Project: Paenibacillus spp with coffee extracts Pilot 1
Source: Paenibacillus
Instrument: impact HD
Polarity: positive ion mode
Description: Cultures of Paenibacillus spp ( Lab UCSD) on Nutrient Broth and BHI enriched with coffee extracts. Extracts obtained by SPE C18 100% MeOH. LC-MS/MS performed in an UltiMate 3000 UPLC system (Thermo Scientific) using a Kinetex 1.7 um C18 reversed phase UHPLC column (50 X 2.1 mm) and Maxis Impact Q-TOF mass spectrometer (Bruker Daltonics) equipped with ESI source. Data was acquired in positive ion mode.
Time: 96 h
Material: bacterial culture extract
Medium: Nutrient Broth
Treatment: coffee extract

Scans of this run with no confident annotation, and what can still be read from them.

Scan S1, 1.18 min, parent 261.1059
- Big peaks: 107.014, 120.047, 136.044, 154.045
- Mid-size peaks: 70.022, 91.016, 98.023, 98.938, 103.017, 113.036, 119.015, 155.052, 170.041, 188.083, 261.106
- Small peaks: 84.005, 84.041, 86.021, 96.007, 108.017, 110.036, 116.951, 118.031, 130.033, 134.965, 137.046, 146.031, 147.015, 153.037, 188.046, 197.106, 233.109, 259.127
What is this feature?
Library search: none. No confident formula. Precursor loses C3H9NO2 to 170.041. Fragments with one fitting formula: 98.023 C4H4NO2+.

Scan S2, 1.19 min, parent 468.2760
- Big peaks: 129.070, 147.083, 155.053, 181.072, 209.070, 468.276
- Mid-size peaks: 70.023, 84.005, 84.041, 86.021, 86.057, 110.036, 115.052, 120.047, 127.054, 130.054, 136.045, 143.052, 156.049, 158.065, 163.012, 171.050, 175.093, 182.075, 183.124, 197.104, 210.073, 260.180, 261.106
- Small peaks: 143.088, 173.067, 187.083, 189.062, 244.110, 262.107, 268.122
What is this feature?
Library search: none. No confident formula. Fragments with one fitting formula: 127.054 C10H7+.

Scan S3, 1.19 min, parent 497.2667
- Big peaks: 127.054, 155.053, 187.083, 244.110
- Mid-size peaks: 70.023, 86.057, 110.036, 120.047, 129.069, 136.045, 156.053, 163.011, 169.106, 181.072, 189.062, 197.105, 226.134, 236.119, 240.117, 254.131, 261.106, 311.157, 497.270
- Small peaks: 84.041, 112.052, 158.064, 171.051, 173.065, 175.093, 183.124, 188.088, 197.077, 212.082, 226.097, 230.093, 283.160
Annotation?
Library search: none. No confident formula. Fragments with one fitting formula: 127.054 C10H7+.

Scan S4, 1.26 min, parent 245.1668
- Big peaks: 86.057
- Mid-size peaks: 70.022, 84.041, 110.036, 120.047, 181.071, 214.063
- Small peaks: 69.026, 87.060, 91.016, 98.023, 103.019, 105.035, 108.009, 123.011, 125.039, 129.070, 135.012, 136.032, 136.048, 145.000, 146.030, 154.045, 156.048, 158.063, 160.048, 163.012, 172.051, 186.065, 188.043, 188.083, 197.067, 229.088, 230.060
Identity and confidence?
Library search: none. No confident formula.

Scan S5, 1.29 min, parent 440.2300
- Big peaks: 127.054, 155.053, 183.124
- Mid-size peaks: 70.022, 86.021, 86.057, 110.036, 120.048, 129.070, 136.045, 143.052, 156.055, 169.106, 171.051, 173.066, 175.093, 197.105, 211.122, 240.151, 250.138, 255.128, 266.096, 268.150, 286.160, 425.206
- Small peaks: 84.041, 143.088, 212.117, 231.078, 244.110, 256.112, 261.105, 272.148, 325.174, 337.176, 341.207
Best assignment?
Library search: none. No confident formula. Fragments with one fitting formula: 127.054 C10H7+.

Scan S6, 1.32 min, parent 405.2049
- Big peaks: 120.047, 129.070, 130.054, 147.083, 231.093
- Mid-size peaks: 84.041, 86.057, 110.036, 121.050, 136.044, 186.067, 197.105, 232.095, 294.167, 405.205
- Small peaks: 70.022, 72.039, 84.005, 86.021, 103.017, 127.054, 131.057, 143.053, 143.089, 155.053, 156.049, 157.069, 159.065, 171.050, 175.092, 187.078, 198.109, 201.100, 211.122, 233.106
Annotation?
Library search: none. No confident formula. Fragments with one fitting formula: 127.054 C10H7+.

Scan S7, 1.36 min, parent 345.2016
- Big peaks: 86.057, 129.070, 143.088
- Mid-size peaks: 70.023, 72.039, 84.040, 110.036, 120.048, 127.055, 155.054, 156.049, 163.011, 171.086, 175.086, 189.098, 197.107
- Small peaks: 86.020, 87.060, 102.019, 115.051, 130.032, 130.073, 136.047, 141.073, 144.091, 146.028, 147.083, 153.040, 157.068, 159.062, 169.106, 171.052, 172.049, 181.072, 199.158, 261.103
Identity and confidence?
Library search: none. No confident formula. Fragments with one fitting formula: 127.055 C10H7+.

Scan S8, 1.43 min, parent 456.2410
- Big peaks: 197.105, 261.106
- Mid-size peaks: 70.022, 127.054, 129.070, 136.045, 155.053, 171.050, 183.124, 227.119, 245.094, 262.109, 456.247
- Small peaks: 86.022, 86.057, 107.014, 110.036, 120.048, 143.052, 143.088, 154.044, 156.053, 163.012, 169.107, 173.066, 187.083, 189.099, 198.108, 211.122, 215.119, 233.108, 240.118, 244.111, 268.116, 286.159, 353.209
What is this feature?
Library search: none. No confident formula. Fragments with one fitting formula: 127.054 C10H7+.

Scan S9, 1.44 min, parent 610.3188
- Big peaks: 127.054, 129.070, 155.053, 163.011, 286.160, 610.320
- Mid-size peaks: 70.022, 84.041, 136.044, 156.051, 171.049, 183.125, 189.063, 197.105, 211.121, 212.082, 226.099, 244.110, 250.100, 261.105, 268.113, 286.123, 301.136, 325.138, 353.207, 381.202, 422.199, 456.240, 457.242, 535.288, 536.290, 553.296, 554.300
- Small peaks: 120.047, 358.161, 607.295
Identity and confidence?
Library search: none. No confident formula. Fragments with one fitting formula: 127.054 C10H7+.

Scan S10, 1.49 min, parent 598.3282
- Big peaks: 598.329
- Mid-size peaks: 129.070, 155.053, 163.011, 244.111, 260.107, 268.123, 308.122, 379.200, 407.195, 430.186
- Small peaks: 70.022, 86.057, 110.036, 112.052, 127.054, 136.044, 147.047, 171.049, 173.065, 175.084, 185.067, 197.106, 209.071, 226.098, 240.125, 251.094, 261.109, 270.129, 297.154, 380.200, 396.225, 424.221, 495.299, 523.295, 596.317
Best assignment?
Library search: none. No confident formula. Precursor loses C2H5NO2 to 523.295. Fragments with one fitting formula: 127.054 C10H7+.

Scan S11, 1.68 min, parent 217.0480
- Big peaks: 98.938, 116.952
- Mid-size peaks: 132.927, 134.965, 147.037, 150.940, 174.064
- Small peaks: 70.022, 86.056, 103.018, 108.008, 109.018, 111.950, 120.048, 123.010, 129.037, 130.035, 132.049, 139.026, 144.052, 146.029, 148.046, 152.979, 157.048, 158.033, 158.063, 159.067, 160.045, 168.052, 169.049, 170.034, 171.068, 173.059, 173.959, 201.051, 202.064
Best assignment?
Reads as inorganic or metal-containing ion. This scan alone may not settle the call.

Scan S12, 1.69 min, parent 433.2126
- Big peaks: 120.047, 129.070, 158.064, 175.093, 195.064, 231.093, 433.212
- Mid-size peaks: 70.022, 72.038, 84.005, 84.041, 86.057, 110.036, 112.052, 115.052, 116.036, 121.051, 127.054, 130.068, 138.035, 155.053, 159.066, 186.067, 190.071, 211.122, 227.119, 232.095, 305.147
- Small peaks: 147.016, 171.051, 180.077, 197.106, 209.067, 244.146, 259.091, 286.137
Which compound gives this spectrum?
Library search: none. No confident formula. Fragments with one fitting formula: 127.054 C10H7+.

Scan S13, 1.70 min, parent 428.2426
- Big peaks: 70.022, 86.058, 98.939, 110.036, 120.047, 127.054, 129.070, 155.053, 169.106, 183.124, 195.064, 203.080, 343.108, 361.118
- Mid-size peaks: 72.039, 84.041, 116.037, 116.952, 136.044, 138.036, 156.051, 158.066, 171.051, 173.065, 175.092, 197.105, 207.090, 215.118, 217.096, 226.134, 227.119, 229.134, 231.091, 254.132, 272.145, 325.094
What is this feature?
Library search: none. No confident formula. Fragments with one fitting formula: 127.054 C10H7+.

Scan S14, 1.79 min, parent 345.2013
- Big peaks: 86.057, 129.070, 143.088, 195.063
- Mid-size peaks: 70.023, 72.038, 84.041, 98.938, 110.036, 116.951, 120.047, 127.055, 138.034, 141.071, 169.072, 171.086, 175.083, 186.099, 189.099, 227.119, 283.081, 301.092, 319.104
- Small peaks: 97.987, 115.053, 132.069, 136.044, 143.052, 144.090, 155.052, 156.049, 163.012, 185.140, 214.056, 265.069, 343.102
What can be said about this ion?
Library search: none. No confident formula. Fragments with one fitting formula: 127.055 C10H7+.

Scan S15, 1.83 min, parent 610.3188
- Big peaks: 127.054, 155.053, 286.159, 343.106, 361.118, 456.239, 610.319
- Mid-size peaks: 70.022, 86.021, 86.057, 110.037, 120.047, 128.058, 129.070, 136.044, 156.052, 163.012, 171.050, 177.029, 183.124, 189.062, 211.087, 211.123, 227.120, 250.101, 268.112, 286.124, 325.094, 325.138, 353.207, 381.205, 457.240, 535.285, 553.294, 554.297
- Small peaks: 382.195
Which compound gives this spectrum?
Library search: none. No confident formula. Precursor loses C2H5NO2 to 535.285. Fragments with one fitting formula: 127.054 C10H7+.

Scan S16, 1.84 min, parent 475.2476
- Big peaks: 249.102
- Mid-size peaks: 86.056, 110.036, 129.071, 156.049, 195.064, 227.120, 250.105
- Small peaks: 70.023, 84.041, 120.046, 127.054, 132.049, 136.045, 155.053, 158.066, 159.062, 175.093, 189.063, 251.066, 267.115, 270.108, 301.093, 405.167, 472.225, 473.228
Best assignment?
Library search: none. No confident formula. Fragments with one fitting formula: 127.054 C10H7+.
